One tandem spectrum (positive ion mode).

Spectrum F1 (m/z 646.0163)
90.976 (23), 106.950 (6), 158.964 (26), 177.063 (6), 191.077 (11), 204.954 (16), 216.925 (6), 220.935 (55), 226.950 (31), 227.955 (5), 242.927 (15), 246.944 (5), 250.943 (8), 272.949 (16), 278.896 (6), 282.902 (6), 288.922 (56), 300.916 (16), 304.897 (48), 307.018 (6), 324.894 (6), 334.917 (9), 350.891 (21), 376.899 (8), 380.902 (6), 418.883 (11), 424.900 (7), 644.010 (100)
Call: Likely inorganic or metal-containing ion. Confidence 0.65. Elutes at 0.1 min.

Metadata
Species: Homo sapiens
Instrument: maXis
Study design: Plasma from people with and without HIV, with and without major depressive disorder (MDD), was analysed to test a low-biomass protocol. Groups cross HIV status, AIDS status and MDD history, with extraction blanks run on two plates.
Material: blood plasma
Clinical group: HIV+, Current MDD
Mdd onset: Before HIV
Study: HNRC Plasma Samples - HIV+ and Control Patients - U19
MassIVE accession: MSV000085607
